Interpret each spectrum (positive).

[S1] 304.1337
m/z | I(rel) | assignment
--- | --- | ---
297.0398 | 209 | 
295.0567 | 172 | 
282.0960 | 115 | 
247.1117 | 652 | C10H19N2O3S+ loss of C2H3NO
227.1166 | 172 | C11H17NO4+•
215.0847 | 356 | C9H15N2O2S+ loss of C3H7NO2
213.1065 | 120 | C10H17N2OS+ loss of C2H5NO3
201.1213 | 297 | 
190.0909 | 134 | C8H16NO2S+
187.1438 | 256 | C9H19N2O2+
173.1281 | 205 | 
155.0815 | 203 | C7H11N2O2+
153.0575 | 115 | 
152.0567 | 410 | 
143.1178 | 133 | C7H15N2O+
136.0616 | 444 | C4H10NO4+
132.0825 | 123 | 
129.1027 | 429 | C6H13N2O+
128.0742 | 158 | 
127.0870 | 1000 | C6H11N2O+
127.0515 | 116 | C5H7N2O2+
120.0820 | 180 | C8H10N+
110.0722 | 314 | C5H8N3+
102.0543 | 166 | 
86.0977 | 758 | C5H12N+
85.0847 | 117 | 
84.0811 | 794 | C5H10N+
84.0457 | 178 | C4H6NO+
Call: C12H22N3O4S+; most likely C12H21N3O4S as [M+H]+. No structure assigned. Eluted at 75 s.
Ranked candidates for C12H21N3O4S [M+H]+: Gly-Pro-Met, CSCCC(NC(=O)C1CCCN1C(=O)CN)C(=O)O: 18%; something else: 82%

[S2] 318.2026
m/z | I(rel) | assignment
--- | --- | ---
271.1386 | 38 | 
215.1387 | 321 | C10H19N2O3+
201.1246 | 65 | C9H17N2O3+
186.1693 | 62 | 
185.1648 | 232 | C10H21N2O+
173.1292 | 265 | C8H17N2O2+
171.1173 | 39 | 
170.0458 | 38 | 
152.0577 | 36 | 
151.0913 | 32 | 
143.1185 | 188 | C7H15N2O+
136.0750 | 40 | 
132.1051 | 56 | 
130.0490 | 42 | 
129.1022 | 114 | C6H13N2O+
128.1066 | 54 | C7H14NO+
128.0736 | 34 | 
127.0835 | 42 | 
120.0803 | 54 | C8H10N+
116.0695 | 45 | 
111.0777 | 32 | 
110.0714 | 116 | C5H8N3+
102.0544 | 54 | 
87.0992 | 83 | 
87.0566 | 75 | C3H7N2O+
86.0970 | 1000 | C5H12N+
84.0819 | 160 | C5H10N+
84.0457 | 50 | C4H6NO+
Call: C14H28N3O5+; most likely C14H27N3O5 as [M+H]+. No structure assigned. Eluted at 78 s.
Ranked candidates for C14H27N3O5 [M+H]+: Val-Leu-Ser, CC(C)CC(NC(=O)C(N)C(C)C)C(=O)NC(CO)C(=O)O: 7%; Leu-Ser-Val, CC(C)CC(N)C(=O)NC(CO)C(=O)NC(C(=O)O)C(C)C: 4%; Ser-Leu-Val, CC(C)CC(NC(=O)C(N)CO)C(=O)NC(C(=O)O)C(C)C: 4%; Val-Ile-Ser, CCC(C)C(NC(=O)C(N)C(C)C)C(=O)NC(CO)C(=O)O: 3%; something else: 82%

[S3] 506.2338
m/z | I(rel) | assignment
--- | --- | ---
504.2750 | 269 | 
470.2175 | 572 | C21H32N3O9+ loss of 2 H2O
434.1940 | 240 | C21H28N3O7+ loss of H8O4
423.1922 | 303 | 
422.1926 | 652 | C20H28N3O7+ loss of CH8O4
341.1677 | 214 | 
325.1419 | 400 | C15H21N2O6+
297.1375 | 198 | C18H19NO3+•
278.1240 | 214 | C11H20NO7+
277.1154 | 434 | 
246.0992 | 265 | C10H16NO6+
227.1390 | 210 | C11H19N2O3+
215.1402 | 1000 | C10H19N2O3+
209.0925 | 426 | C10H13N2O3+
192.0667 | 600 | C10H10NO3+
189.1230 | 242 | 
184.0956 | 194 | 
181.0983 | 350 | C9H13N2O2+
180.0668 | 267 | C9H10NO3+
159.0944 | 218 | 
152.0581 | 404 | C7H8N2O2+•
129.1038 | 337 | C6H13N2O+
127.0859 | 366 | 
118.0869 | 236 | C5H12NO2+
110.0716 | 252 | C5H8N3+
86.0973 | 309 | C5H12N+
84.0813 | 345 | C5H10N+
84.0440 | 226 | C4H6NO+
Call: Best ion formula, uncertain: C21H36N3O11+. This scan alone may not settle the call. Eluted at 79 s.

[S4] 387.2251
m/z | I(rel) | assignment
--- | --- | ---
242.1163 | 73 | 
215.1364 | 212 | 
211.1169 | 97 | 
200.1369 | 82 | 
197.1284 | 143 | C10H17N2O2+
197.1060 | 65 | 
196.0730 | 67 | C8H10N3O3+
189.1239 | 92 | C8H17N2O3+
188.1124 | 68 | 
187.1081 | 1000 | C8H15N2O3+
174.1345 | 110 | 
173.1300 | 709 | C8H17N2O2+
173.0942 | 132 | 
148.0629 | 140 | C8H8N2O+•
147.0786 | 81 | 
141.0675 | 110 | 
132.1034 | 164 | C6H14NO2+
131.0814 | 80 | C5H11N2O2+
130.0517 | 179 | 
129.0655 | 118 | C5H9N2O2+
128.1063 | 95 | 
110.0717 | 167 | C5H8N3+
102.0547 | 92 | C4H8NO2+
97.0297 | 76 | C5H5O2+
86.0957 | 414 | 
86.0582 | 117 | 
84.0814 | 160 | C5H10N+
84.0446 | 205 | C4H6NO+
Call: Best ion formula, uncertain: C17H31N4O6+. Eluted at 80 s.

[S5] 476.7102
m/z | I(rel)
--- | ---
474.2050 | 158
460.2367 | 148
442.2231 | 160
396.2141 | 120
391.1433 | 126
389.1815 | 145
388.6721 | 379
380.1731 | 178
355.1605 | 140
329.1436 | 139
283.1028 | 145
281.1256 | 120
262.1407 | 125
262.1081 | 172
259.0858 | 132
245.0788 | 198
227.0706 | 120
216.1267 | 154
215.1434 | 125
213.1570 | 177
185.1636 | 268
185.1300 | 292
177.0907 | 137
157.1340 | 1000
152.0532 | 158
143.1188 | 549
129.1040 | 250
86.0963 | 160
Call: Small ions: 143.1188 C7H15N2O+, 86.0963 C5H12N+. Possible markers: 86.0963 (leucine or isoleucine immonium). Eluted at 81 s.

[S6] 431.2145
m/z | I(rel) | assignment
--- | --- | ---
311.1668 | 194 | 
269.1602 | 166 | C11H25O7+
264.0978 | 136 | 
254.1129 | 215 | 
236.1012 | 238 | 
231.1010 | 139 | C12H13N3O2+•
218.0943 | 218 | C11H12N3O2+
188.0834 | 117 | C10H10N3O+
187.1075 | 110 | C8H15N2O3+
187.0719 | 139 | C7H11N2O4+
183.1136 | 191 | C9H15N2O2+
172.0822 | 132 | 
171.0780 | 861 | C7H11N2O3+
152.0822 | 1000 | C7H10N3O+
147.0783 | 265 | 
143.1173 | 133 | 
143.0829 | 363 | C6H11N2O2+
130.0511 | 396 | C5H8NO3+
129.1029 | 272 | C6H13N2O+
127.0509 | 158 | C5H7N2O2+
112.0878 | 124 | C5H10N3+
110.0718 | 401 | C5H8N3+
102.0529 | 148 | 
95.0598 | 121 | C5H7N2+
86.0968 | 620 | C5H12N+
86.0604 | 229 | C4H8NO+
84.0799 | 165 | 
84.0467 | 154 | 
Call: Best ion formula, uncertain: C18H31N4O8+. This spectrum alone may not be enough to confirm it. Eluted at 82 s.

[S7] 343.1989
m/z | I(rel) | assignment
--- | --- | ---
245.1342 | 105 | 
244.1701 | 71 | 
244.1296 | 484 | C10H18N3O4+ loss of C5H9NO
230.1083 | 147 | 
229.1194 | 229 | C10H17N2O4+
228.1086 | 105 | 
227.1029 | 597 | C10H15N2O4+
226.1194 | 90 | C10H16N3O3+
215.1402 | 325 | C10H19N2O3+
209.0932 | 538 | C10H13N2O3+
201.1228 | 477 | 
187.1086 | 1000 | C8H15N2O3+
181.0984 | 616 | C9H13N2O2+
167.0860 | 77 | C13H11+
157.0951 | 146 | 
156.1043 | 88 | 
155.0822 | 637 | C7H11N2O2+
131.0513 | 89 | 
129.1014 | 112 | 
127.0880 | 671 | C6H11N2O+
116.0711 | 887 | C5H10NO2+
112.0837 | 71 | 
110.0720 | 129 | C5H8N3+
105.0674 | 80 | 
102.0540 | 427 | 
86.0973 | 446 | C5H12N+
84.0808 | 401 | C5H10N+
84.0455 | 215 | C4H6NO+
Call: C15H27N4O5+; most likely C15H26N4O5 as [M+H]+. No structure assigned. Eluted at 83 s.

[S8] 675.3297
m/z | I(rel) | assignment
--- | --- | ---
675.3310 | 1000 | C27H47N8O12+ (precursor)
658.2990 | 149 | 
630.8053 | 26 | 
566.7086 | 34 | 
547.2867 | 41 | 
546.2929 | 101 | 
530.2379 | 27 | 
529.2792 | 34 | 
528.2657 | 48 | 
523.8267 | 25 | 
484.2663 | 39 | 
483.2498 | 28 | 
481.8530 | 25 | 
453.4989 | 26 | 
449.5432 | 25 | 
398.2440 | 26 | 
382.2100 | 25 | 
343.1864 | 28 | 
283.1370 | 30 | C7H19N6O6+
269.1217 | 65 | C6H17N6O6+
241.1309 | 60 | C10H17N4O3+
226.1228 | 25 | C15H16NO+
189.0860 | 25 | 
157.1077 | 30 | 
143.0798 | 29 | 
140.0820 | 33 | C6H10N3O+
129.0640 | 25 | 
112.0861 | 80 | 
Call: C27H47N8O12+; most likely C27H46N8O12 as [M+H]+. No structure assigned. This scan alone may not settle the call. Eluted at 85 s.
Ranked candidates for C27H46N8O12 [M+H]+: CC(C)CC(NC(=O)C(CCC(=O)O)NC(=O)C(N)CCCN=C(N)N)C(=O)NC(CCC(=O)O)C(=O)NC(CCC(=O)O)C(=O)O: 12%; CCC(C)C(NC(=O)C(CCC(=O)O)NC(=O)C(N)CCCNC(=N)N)C(=O)NC(CCC(=O)O)C(=O)NC(CCC(=O)O)C(=O)O (in silico): 3%; something else: 85%

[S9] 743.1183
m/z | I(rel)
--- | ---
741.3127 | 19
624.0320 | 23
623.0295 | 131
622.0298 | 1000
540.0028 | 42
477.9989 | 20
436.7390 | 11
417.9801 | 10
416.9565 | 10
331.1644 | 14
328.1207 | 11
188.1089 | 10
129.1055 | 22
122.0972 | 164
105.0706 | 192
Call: Small ions: 122.0972 C8H12N+, 105.0706 C8H9+. Eluted at 85 s.

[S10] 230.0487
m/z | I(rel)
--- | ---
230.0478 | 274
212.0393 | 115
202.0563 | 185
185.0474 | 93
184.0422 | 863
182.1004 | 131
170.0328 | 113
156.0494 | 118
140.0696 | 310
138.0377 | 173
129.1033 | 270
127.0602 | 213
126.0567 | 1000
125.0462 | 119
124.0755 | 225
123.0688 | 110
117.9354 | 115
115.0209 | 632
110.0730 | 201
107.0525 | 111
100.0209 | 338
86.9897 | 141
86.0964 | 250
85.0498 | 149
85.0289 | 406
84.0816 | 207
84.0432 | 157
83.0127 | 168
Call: The ion is C9H12NO4S+. This scan alone may not settle the call. Eluted at 86 s.

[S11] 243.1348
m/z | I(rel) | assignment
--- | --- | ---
226.1629 | 216 | 
225.1593 | 1000 | 
198.1678 | 107 | 
197.1669 | 432 | 
169.1037 | 153 | 
153.1489 | 58 | 
152.1459 | 379 | 
143.1177 | 123 | C7H15N2O+
141.1027 | 815 | C7H13N2O+
132.1021 | 70 | C6H14NO2+
132.0106 | 66 | 
129.1039 | 60 | 
120.0833 | 129 | 
114.0905 | 61 | 
114.0430 | 134 | 
113.1092 | 682 | 
113.0848 | 65 | 
113.0357 | 91 | C4H5N2O2+
112.0767 | 443 | C6H10NO+
110.0710 | 130 | 
102.0580 | 84 | 
96.0789 | 135 | 
95.0501 | 76 | C6H7O+
86.0967 | 677 | C5H12N+
85.0404 | 306 | C3H5N2O+
84.0813 | 671 | C5H10N+
84.0451 | 277 | C4H6NO+
83.0619 | 67 | 
Call: Best ion formula, uncertain: C11H19N2O4+. This scan alone may not settle the call. Eluted at 87 s.
Ranked candidates: Pyroglutamylleucine, CC(C)CC(NC(=O)C1CCC(=O)N1)C(=O)O as [M+H]+: 4%; gamma-Glu-Ile, CCC(C)C(NC(=O)CCC(N)C(=O)O)C(=O)O as [M+H-H2O]+: 3%; Glu-Leu, CC(C)CC(NC(=O)C(N)CCC(=O)O)C(=O)O as [M+H-H2O]+: 3%; something else: 90%

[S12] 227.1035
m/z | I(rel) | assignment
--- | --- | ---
209.0906 | 133 | 
208.0677 | 40 | 
185.0733 | 37 | 
184.0423 | 60 | 
182.1007 | 82 | 
181.0969 | 1000 | C9H13N2O2+ loss of CH2O2
166.0648 | 67 | 
166.0346 | 56 | 
157.0607 | 51 | C6H9N2O3+ loss of C4H6O
156.0451 | 55 | C10H6NO+ loss of H9NO3
153.1038 | 57 | C8H13N2O+ loss of C2H2O3
140.0697 | 72 | 
129.1013 | 118 | 
128.0506 | 46 | C9H6N+ loss of CH9NO4
126.0558 | 62 | C6H8NO2+
125.0730 | 166 | 
122.0733 | 40 | 
120.0823 | 101 | 
116.0708 | 89 | C5H10NO2+
115.0222 | 77 | 
110.0725 | 167 | 
100.0236 | 111 | 
98.0616 | 42 | 
97.0859 | 55 | 
91.0535 | 64 | 
86.9900 | 70 | 
84.0816 | 296 | C5H10N+
84.0447 | 768 | C4H6NO+
Call: The ion is C10H15N2O4+. This scan alone may not settle the call. Eluted at 88 s.

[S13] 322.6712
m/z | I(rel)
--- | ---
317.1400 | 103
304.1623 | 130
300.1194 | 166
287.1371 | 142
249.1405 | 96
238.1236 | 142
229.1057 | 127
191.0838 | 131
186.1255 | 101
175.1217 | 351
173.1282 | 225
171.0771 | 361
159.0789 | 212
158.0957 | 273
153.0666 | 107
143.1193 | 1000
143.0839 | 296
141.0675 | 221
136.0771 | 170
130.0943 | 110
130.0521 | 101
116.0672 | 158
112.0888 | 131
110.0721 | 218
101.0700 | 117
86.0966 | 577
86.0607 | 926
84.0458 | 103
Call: Small ions: 86.0966 C5H12N+, 86.0607 C4H8NO+. Possible markers: 86.0966 (leucine or isoleucine immonium). Eluted at 89 s.

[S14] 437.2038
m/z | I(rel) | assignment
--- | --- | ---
405.1584 | 136 | 
367.1562 | 90 | 
357.1464 | 89 | C19H21N2O5+ loss of CH8N2O2
354.1891 | 120 | 
304.1739 | 93 | 
280.1194 | 283 | C14H18NO5+
259.1417 | 93 | C10H19N4O4+
230.1373 | 96 | 
230.1133 | 114 | C9H16N3O4+
229.1320 | 113 | 
228.1283 | 96 | 
216.1371 | 74 | 
207.1128 | 215 | C11H15N2O2+
204.1103 | 93 | 
203.1033 | 1000 | C8H15N2O4+
173.1288 | 83 | C8H17N2O2+
143.1189 | 175 | C7H15N2O+
141.1046 | 78 | 
137.0798 | 179 | 
136.0761 | 853 | C8H10NO+
129.1030 | 366 | C6H13N2O+
127.0863 | 87 | C6H11N2O+
116.0729 | 108 | 
115.0881 | 77 | C5H11N2O+
86.0960 | 93 | C5H12N+
86.0615 | 75 | 
84.0801 | 120 | 
84.0455 | 102 | C4H6NO+
Call: Best ion formula, uncertain: C20H29N4O7+. Eluted at 90 s.

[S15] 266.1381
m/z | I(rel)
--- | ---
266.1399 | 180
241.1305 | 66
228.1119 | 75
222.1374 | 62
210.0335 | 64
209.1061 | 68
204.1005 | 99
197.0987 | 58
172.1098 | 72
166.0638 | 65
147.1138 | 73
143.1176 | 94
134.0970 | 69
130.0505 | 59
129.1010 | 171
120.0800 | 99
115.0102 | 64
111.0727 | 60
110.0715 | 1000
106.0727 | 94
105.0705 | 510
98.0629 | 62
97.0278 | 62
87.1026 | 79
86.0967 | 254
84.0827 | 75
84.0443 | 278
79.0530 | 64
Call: Small ions: 134.0970 C9H12N+, 130.0505 C5H8NO3+, 110.0715 C5H8N3+, 105.0705 C8H9+, 86.0967 C5H12N+, 84.0443 C4H6NO+. Possible markers: 110.0715 (histidine immonium), 86.0967 (leucine or isoleucine immonium), 84.0443 (glutamate or glutamine fragment). Eluted at 90 s.

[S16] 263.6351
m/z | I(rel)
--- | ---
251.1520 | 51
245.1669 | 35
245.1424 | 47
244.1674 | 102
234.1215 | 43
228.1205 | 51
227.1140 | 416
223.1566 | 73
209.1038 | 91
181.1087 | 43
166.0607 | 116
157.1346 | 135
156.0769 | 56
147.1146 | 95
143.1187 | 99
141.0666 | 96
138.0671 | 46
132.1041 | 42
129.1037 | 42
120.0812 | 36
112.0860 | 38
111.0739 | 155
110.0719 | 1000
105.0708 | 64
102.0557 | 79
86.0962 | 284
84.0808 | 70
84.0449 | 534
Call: No annotation. Eluted at 91 s.

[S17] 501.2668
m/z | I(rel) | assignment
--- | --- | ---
422.1879 | 279 | 
352.1589 | 150 | 
318.1491 | 187 | 
299.1736 | 179 | C13H23N4O4+
283.0922 | 435 | 
282.1095 | 221 | C12H16N3O5+
279.1328 | 274 | 
272.1216 | 187 | C6H18N5O7+
254.1465 | 170 | C7H20N5O5+
241.0818 | 236 | 
236.1012 | 182 | 
227.0985 | 214 | C5H15N4O6+
216.1252 | 428 | 
213.0860 | 163 | 
212.1033 | 172 | C9H14N3O3+
207.1118 | 156 | 
203.1035 | 1000 | C8H15N2O4+
187.1108 | 204 | C11H13N3+•
185.1285 | 373 | C9H17N2O2+
180.1035 | 185 | C10H14NO2+
167.0847 | 156 | 
158.1366 | 231 | 
157.1306 | 440 | 
139.0876 | 167 | C7H11N2O+
130.0522 | 306 | C8H6N2+•
129.1005 | 316 | 
86.0981 | 546 | 
84.0821 | 156 | C5H10N+
Call: C21H37N6O8+; most likely C21H36N6O8 as [M+H]+. No structure assigned. This scan alone may not settle the call. Eluted at 91 s.

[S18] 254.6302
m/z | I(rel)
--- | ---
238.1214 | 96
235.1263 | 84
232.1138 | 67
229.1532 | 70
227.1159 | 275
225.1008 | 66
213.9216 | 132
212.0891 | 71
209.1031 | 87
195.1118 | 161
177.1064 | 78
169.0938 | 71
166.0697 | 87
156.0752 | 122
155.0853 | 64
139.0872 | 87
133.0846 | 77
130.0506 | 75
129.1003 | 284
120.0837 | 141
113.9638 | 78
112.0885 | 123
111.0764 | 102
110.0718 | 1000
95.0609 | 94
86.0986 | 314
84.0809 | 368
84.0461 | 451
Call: Unassigned. Eluted at 91 s.

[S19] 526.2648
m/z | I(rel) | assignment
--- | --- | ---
508.2483 | 109 | 
409.2221 | 116 | C18H29N6O5+
397.2205 | 56 | C17H29N6O5+
341.1901 | 112 | 
321.1523 | 47 | C10H21N6O6+
293.1402 | 51 | C16H21O5+
280.1237 | 75 | 
279.1099 | 76 | 
255.1296 | 52 | 
244.1277 | 51 | 
240.1360 | 72 | C11H18N3O3+
231.1004 | 90 | C10H11N6O+
228.1166 | 65 | 
227.1147 | 533 | 
223.1525 | 56 | C6H19N6O3+
212.1055 | 47 | 
209.1017 | 147 | 
187.0748 | 108 | C10H9N3O+•
181.1115 | 50 | 
171.0783 | 51 | 
169.0629 | 79 | 
166.0615 | 48 | C7H8N3O2+
156.0656 | 51 | C7H10NO3+
145.0961 | 66 | 
136.0763 | 47 | C8H10NO+
111.0783 | 57 | 
110.0723 | 1000 | C5H8N3+
86.0970 | 123 | C5H12N+
Call: Best ion formula, uncertain: C22H36N7O8+. This scan alone may not settle the call. Eluted at 92 s.

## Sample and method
Sample origin: Flavonifractor plautii
Acquired on: maXis
Strain: Clostridium orbiscindens CC43_001K
Extract: methanol
Method: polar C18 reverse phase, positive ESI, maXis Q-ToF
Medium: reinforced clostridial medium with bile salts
Material: bacterial culture
Time: 72 h anaerobic incubation
Data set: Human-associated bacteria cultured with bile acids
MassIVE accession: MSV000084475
